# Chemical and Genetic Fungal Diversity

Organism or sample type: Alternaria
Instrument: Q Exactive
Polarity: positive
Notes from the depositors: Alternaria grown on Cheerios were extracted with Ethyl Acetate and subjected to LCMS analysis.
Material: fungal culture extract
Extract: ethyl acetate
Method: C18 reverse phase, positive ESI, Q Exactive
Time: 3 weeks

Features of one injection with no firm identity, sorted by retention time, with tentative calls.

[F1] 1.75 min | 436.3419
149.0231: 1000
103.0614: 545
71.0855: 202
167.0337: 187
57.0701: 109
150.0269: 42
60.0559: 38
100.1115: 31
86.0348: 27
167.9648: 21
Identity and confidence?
C26H46NO4+; most likely C26H42O4 as [M+NH4]+. No structure assigned.
Peak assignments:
57.0701 C4H9+
71.0855 C5H11+
149.0231 C8H5O3+
167.0337 C8H7O4+
Candidates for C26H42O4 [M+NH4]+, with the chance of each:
Dinonyl phthalate, CCCCCCCCCOC(=O)c1ccccc1C(=O)OCCCCCCCCC, p=13%
Di(2,6-dimethyl-4-heptyl) phthalate, CC(C)CC(CC(C)C)OC(=O)c1ccccc1C(=O)OC(CC(C)C)CC(C)C, p=4%
something else, p=83%

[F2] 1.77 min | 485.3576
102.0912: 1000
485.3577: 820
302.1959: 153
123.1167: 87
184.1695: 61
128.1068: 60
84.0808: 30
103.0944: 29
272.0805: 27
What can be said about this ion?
[M+H]+ of C26H48N2O6, probably CC1(C)CC(OC(=O)CCC(=O)OC2CC(C)(C)N(CCO)C(C)(C)C2)CC(C)(C)N1CCO.
Peak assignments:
102.0912 C5H12NO+
123.1167 C9H15+
128.1068 C7H14NO+
184.1695 C11H22NO+
302.1959 C15H28NO5+ (C11H21NO lost)
485.3577 C26H49N2O6+ (precursor)
Candidates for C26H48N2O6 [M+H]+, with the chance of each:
CC1(C)CC(OC(=O)CCC(=O)OC2CC(C)(C)N(CCO)C(C)(C)C2)CC(C)(C)N1CCO, p=72%
CCON1C(C)(C)CC(OC(=O)CCC(=O)OC2CC(C)(C)N(OCC)C(C)(C)C2)CC1(C)C, p=4%
something else, p=24%

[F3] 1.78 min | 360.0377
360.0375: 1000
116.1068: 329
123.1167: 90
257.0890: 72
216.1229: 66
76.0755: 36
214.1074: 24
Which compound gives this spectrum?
Fragments with one fitting formula: 123.1167 C9H15+, 116.1068 C6H14NO+, 76.0755 C3H10NO+.

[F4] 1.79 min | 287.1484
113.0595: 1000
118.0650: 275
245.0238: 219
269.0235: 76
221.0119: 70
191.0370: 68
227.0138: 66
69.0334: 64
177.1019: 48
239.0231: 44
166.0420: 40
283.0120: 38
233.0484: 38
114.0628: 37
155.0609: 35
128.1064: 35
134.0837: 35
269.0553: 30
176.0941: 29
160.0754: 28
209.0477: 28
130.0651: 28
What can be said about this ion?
Tentatively C=C(C)C(=O)OCCOCCOCCOC(=O)C(=C)C (C14H22O6, [M+H]+).
Peak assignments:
69.0334 C4H5O+
113.0595 C6H9O2+ (C8H14O4 lost)
Candidates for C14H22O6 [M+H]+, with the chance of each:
C=C(C)C(=O)OCCOCCOCCOC(=O)C(=C)C, p=62%
something else, p=38%

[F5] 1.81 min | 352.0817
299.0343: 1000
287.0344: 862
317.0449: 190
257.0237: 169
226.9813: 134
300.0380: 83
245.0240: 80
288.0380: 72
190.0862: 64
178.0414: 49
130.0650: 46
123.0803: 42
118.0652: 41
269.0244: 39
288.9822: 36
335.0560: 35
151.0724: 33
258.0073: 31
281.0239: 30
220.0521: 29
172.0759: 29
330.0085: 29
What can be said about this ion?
Tentatively CC(=O)Nc1ccc(C(O)C(CO)NC(=O)C(Cl)Cl)cc1 (C13H16Cl2N2O4, [M+NH4]+).
Peak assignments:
118.0652 C8H8N+
123.0803 C8H11O+
130.0650 C9H8N+
178.0414 C10H9ClN+ (C3H11ClN2O4 lost)
190.0862 C11H12NO2+ (C2H8Cl2N2O2 lost)
245.0240 C10H11Cl2N2O+ (C3H9NO3 lost)
257.0237 C11H11Cl2N2O+ (C2H9NO3 lost)
287.0344 C12H13Cl2N2O2+ (CH7NO2 lost)
299.0343 C13H13Cl2N2O2+ (2 H2O + NH3 lost)
317.0449 C13H15Cl2N2O3+ (H2O + NH3 lost)
Candidates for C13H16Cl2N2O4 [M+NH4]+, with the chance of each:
CC(=O)Nc1ccc(C(O)C(CO)NC(=O)C(Cl)Cl)cc1, p=66%
CC(=O)Nc1cccc(C(O)C(CO)NC(=O)C(Cl)Cl)c1 (in silico), p=3%
something else, p=31%

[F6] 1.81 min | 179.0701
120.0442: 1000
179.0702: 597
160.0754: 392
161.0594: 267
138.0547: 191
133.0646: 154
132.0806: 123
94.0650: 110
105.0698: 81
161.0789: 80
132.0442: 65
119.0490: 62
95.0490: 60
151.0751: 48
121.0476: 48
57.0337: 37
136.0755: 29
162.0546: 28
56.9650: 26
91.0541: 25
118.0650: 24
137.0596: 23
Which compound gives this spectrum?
C10H11O3+; most likely C10H10O3 as [M+H]+. No structure assigned. Much of the strong signal is not assigned to this ion.

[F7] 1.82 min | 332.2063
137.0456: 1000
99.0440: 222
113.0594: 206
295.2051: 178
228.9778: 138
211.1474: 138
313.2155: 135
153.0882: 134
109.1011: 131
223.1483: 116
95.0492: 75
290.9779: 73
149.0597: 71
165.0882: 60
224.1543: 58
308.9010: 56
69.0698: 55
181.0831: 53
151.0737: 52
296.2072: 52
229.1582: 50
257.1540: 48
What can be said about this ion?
Best ion formula, uncertain: C16H30NO6+. A better scan would help confirm this.

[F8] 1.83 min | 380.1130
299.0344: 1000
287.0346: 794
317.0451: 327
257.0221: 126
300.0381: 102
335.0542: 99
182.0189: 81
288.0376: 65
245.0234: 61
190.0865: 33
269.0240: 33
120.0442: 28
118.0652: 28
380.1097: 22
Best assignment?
Candidate ion formulas, none certain: C16H23NNaO6S+ (83% of fragment height).

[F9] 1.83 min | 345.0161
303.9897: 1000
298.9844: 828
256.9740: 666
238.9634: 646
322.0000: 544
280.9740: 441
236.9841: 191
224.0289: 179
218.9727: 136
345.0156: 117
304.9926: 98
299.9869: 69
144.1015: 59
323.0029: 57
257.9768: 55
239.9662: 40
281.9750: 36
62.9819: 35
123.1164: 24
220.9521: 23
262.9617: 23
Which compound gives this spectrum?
Reads as inorganic or metal-containing ion.

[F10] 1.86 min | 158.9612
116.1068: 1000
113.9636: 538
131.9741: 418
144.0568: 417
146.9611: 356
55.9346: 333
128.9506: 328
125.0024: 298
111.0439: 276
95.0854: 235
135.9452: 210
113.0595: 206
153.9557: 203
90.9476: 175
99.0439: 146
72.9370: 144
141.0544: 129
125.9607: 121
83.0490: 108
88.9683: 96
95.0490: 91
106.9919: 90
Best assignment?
Reads as iron adduct ion (FeC3H5NO3+).

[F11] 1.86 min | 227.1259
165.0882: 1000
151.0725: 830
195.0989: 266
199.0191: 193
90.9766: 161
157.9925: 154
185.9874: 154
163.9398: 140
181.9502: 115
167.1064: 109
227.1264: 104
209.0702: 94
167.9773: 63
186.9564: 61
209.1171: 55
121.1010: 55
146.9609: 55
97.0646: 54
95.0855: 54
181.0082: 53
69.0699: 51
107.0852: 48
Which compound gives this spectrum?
Mass differences fit CH4O to 195.0989. Fragments with one fitting formula: 97.0646 C6H9O+, 95.0855 C7H11+, 69.0699 C5H9+.

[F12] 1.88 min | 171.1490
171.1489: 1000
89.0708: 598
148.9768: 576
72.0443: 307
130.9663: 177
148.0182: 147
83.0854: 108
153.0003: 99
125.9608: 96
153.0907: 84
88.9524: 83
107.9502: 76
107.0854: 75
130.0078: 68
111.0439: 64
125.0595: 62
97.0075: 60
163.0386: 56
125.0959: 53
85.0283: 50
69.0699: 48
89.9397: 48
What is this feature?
Tentatively 3-Cyclohexyl-1,1-dimethylurea, CN(C)C(=O)NC1CCCCC1 (C9H18N2O, [M+H]+).

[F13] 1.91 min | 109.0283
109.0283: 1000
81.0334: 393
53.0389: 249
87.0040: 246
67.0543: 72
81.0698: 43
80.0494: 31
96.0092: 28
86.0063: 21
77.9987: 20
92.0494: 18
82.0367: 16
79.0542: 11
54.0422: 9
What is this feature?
Tentatively 5-Hydroxymethyl-2-furancarboxaldehyde, O=Cc1ccc(CO)o1 (C6H6O3, [M+H-H2O]+).
Peak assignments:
53.0389 C4H5+ (C2O2 lost)
81.0334 C5H5O+ (CO lost)
109.0283 C6H5O2+ (precursor)
Candidates, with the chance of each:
5-Hydroxymethyl-2-furancarboxaldehyde, O=Cc1ccc(CO)o1 as [M+H-H2O]+, p=55%
1,4-benzoquinone, O=C1C=CC(=O)C=C1 as [M+H]+, p=4%
something else, p=41%

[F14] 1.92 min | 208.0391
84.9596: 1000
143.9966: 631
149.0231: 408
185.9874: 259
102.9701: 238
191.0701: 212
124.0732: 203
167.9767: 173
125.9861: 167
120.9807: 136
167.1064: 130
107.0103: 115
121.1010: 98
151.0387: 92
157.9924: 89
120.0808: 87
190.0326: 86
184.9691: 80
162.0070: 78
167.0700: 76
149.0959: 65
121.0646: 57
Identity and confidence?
No confident match or formula.

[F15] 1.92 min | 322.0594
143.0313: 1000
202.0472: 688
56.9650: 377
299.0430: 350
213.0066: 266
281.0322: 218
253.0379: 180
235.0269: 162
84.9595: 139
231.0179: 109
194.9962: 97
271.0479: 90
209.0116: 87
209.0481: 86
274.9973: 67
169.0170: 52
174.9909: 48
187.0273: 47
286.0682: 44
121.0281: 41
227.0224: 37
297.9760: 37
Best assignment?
Reads as calcium adduct ion (CaC13H16NO6+).

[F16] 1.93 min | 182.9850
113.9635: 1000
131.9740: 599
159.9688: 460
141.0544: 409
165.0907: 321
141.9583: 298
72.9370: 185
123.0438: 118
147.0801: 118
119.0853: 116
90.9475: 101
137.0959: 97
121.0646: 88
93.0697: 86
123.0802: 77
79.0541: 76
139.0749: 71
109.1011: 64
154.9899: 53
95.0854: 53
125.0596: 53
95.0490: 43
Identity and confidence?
Reads as iron adduct ion (FeC5H7N2O2+). A better scan would help confirm this.

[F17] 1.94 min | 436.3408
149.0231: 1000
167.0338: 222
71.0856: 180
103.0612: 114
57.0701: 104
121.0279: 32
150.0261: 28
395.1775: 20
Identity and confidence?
C26H46NO4+; most likely C26H42O4 as [M+NH4]+. No structure assigned.
Peak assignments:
57.0701 C4H9+
71.0856 C5H11+
149.0231 C8H5O3+
167.0338 C8H7O4+
Candidates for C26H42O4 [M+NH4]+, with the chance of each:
Dinonyl phthalate, CCCCCCCCCOC(=O)c1ccccc1C(=O)OCCCCCCCCC, p=11%
Octyl decyl phthalate, CCCCCCCCCCOC(=O)c1ccccc1C(=O)OCCCCCCCC, p=5%
1-O-heptyl 2-O-undecyl benzene-1,2-dicarboxylate, CCCCCCCCCCCOC(=O)c1ccccc1C(=O)OCCCCCCC, p=4%
bis(2-ethylheptyl) benzene-1,2-dicarboxylate, CCCCCC(CC)COC(=O)c1ccccc1C(=O)OCC(CC)CCCCC, p=3%
something else, p=77%

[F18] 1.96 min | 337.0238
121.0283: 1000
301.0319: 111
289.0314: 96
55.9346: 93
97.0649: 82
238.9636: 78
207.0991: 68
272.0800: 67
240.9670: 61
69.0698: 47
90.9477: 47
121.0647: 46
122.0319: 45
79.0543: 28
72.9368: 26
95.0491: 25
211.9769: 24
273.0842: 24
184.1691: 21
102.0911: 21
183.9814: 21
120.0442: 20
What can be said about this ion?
Reads as iron adduct ion (FeC13H15NO6+). A better scan would help confirm this.

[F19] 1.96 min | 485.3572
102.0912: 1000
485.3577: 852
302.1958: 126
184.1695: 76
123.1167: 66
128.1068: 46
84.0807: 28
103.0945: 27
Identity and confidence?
[M+H]+ of C26H48N2O6, probably CC1(C)CC(OC(=O)CCC(=O)OC2CC(C)(C)N(CCO)C(C)(C)C2)CC(C)(C)N1CCO.
Peak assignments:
102.0912 C5H12NO+
123.1167 C9H15+
128.1068 C7H14NO+
184.1695 C11H22NO+
302.1958 C15H28NO5+ (C11H21NO lost)
485.3577 C26H49N2O6+ (precursor)
Candidates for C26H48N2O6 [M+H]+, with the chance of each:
CC1(C)CC(OC(=O)CCC(=O)OC2CC(C)(C)N(CCO)C(C)(C)C2)CC(C)(C)N1CCO, p=72%
CCON1C(C)(C)CC(OC(=O)CCC(=O)OC2CC(C)(C)N(OCC)C(C)(C)C2)CC1(C)C, p=4%
something else, p=24%

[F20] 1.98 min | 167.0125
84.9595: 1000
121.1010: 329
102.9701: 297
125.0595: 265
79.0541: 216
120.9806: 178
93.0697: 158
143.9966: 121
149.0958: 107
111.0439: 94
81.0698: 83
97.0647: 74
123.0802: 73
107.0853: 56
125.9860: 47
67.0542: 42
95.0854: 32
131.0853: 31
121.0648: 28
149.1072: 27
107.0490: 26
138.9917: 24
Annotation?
Reads as calcium adduct ion (CaC5H7N2O2+). A better scan would help confirm this.

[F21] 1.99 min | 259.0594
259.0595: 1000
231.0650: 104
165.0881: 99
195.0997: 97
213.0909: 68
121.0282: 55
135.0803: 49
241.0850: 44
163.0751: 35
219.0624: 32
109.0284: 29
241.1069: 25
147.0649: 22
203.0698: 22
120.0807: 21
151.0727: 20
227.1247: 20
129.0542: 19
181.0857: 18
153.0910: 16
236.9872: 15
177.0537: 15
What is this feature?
Mass differences fit CO to 231.0650. Fragments with one fitting formula: 147.0649 C6H11O4+, 135.0803 C9H11O+, 109.0284 C6H5O2+.

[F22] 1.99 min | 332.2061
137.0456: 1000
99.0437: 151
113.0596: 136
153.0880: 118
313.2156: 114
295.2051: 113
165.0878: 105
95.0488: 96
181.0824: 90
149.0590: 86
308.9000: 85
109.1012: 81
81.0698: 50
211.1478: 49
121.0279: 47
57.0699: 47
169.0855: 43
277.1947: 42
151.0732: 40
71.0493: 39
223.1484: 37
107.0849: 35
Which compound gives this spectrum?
Best ion formula, uncertain: C16H30NO6+. A better scan would help confirm this.
